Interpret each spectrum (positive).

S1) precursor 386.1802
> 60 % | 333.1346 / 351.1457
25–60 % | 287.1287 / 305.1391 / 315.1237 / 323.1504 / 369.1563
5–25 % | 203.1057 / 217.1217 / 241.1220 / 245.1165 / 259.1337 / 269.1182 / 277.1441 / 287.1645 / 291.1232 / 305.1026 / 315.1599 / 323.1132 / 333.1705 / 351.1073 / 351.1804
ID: Ion formula C18H28NO8+; adduct and structure open. This scan alone may not settle the call. Retention time: 269 s.

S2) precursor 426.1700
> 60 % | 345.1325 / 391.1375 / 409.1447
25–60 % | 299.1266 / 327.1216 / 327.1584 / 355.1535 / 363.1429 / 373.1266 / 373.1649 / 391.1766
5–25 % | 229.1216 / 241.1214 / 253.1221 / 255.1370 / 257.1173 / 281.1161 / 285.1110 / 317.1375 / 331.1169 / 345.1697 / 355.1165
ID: Not annotated. Retention time: 269 s.

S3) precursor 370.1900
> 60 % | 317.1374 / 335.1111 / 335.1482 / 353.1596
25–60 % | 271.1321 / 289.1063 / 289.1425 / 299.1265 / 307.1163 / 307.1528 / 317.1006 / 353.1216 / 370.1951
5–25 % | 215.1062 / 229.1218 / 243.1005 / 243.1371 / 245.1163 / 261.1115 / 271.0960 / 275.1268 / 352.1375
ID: Probably not a sample metabolite as such: calcium adduct ion, CaC17H32NO5+. (p = 0.68). Retention time: 270 s.

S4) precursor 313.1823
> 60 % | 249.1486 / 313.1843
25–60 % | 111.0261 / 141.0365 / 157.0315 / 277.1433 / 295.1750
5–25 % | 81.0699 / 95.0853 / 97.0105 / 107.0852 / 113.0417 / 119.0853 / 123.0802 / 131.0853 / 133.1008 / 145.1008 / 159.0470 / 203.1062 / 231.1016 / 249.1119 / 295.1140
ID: Ion formula probably C17H29O3S+. This scan alone may not settle the call. (p = 0.78). Retention time: 270 s.

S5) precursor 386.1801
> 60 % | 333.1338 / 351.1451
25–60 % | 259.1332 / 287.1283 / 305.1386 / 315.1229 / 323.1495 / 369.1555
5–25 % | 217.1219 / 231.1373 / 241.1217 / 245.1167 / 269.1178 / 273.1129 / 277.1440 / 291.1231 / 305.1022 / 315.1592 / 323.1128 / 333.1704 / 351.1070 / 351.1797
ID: Peaks explained: 333.1338 C18H21O6+, 305.1386 C17H21O5+, 259.1332 C16H19O3+. Ion C18H28NO8+, likely [M+NH4]+ of C18H24O8; structure open. Retention time: 275 s.

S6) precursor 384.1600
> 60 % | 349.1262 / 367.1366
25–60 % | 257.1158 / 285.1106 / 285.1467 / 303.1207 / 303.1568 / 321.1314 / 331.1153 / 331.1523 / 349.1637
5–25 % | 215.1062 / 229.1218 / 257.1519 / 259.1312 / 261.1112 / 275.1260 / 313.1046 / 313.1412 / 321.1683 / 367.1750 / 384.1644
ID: Probably not a sample metabolite as such: calcium adduct ion, CaC13H32N2O6S+. (p = 0.72). Retention time: 275 s.

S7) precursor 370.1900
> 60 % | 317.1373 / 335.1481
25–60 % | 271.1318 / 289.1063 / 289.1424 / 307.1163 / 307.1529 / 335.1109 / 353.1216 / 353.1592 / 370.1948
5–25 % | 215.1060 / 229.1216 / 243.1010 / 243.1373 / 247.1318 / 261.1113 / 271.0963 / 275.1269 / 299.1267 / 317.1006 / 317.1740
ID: Probably not a sample metabolite as such: calcium adduct ion, CaC17H32NO5+. (p = 0.68). Retention time: 278 s.

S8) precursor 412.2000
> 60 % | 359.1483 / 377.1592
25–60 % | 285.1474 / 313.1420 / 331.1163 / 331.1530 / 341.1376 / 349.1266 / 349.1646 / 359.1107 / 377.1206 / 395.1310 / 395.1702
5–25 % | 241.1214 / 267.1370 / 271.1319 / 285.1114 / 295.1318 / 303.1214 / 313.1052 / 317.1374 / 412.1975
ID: Unassigned. Retention time: 278 s.
